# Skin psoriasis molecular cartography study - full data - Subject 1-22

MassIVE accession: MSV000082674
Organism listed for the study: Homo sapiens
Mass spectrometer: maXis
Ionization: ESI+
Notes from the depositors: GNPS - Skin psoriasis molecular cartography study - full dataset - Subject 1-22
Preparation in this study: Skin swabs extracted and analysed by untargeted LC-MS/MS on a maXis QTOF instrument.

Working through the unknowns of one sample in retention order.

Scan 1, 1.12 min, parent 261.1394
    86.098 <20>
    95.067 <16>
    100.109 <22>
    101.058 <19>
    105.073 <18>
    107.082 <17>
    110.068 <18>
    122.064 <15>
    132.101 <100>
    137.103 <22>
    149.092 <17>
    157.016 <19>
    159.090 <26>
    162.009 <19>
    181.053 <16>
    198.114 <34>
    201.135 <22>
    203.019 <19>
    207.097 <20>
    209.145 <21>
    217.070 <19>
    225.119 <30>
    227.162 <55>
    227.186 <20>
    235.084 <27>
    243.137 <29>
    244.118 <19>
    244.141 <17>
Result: Losses from the precursor: 2 H2O to 225.119.

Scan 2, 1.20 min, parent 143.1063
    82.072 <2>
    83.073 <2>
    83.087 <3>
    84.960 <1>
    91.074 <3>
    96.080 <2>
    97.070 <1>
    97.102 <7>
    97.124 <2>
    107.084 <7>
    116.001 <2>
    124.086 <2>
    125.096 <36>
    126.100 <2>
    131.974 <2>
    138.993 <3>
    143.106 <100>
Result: Likely formula C8H14O2 ([M+H]+, ion C8H15O2+). Likely class: Lactones. A better scan would help confirm this.
Ranked candidates for C8H14O2 [M+H]+: CCCC1CCCC(=O)O1 0.34 | gamma-Octanolactone, CCCCC1CCC(=O)O1 0.11 | something else 0.55
Fragment ions: 143.106: precursor | 125.096: C8H13O+ loss of H2O | 97.102: C7H13+ loss of CH2O2 | 91.074: C4H11O2+ loss of C4H4

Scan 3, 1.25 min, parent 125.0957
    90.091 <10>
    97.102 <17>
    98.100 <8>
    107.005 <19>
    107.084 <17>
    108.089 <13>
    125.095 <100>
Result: Best ion formula, uncertain: C8H13O+.

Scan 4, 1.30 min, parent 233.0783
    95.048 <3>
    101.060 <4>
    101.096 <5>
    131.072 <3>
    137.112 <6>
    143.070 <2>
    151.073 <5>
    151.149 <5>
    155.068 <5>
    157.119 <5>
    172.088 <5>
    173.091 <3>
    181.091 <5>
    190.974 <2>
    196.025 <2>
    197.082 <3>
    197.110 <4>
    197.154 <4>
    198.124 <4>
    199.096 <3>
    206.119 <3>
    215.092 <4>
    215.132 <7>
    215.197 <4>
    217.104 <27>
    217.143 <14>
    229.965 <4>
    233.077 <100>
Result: Best ion formula, uncertain: C11H14NaO4+.

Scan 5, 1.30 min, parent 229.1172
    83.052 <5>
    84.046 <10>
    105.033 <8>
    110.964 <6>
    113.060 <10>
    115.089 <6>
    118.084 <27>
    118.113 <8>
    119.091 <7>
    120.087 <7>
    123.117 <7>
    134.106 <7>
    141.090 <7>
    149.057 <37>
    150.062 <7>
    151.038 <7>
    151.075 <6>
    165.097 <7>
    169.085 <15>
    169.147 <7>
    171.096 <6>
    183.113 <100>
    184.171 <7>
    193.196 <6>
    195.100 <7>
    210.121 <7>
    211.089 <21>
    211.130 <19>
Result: Low-mass fragments fit 113.060 C6H9O2+.

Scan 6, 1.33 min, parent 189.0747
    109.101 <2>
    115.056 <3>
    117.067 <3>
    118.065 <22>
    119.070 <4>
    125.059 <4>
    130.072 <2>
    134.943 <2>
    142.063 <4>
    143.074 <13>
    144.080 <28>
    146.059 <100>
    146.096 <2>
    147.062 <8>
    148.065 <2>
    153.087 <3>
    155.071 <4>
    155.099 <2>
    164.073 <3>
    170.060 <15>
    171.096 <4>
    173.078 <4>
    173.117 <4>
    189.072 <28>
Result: Low-mass fragments fit 118.065 C8H8N+.

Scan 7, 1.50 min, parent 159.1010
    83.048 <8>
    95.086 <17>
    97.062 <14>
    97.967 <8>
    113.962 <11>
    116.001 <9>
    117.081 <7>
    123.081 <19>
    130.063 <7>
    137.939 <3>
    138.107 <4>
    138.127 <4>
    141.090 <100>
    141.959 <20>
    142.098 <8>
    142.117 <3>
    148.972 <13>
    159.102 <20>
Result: Likely formula C8H14O3 ([M+H]+, ion C8H15O3+). A better scan would help confirm this.
Fragment ions: 159.102: precursor | 141.090: C8H13O2+ loss of H2O | 123.081: C8H11O+ loss of 2 H2O | 95.086: C7H11+ loss of CH2O2 + H2O | 83.048: C5H7O+ loss of C3H8O2

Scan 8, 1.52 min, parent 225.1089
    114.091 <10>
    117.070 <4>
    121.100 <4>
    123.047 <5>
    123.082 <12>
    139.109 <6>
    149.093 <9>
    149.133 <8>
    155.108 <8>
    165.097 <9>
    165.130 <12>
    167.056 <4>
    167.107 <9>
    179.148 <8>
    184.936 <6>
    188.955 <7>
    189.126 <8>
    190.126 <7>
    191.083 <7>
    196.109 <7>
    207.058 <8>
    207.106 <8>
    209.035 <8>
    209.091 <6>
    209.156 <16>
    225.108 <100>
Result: Best ion formula, uncertain: C10H18NaO4+. A better scan would help confirm this.
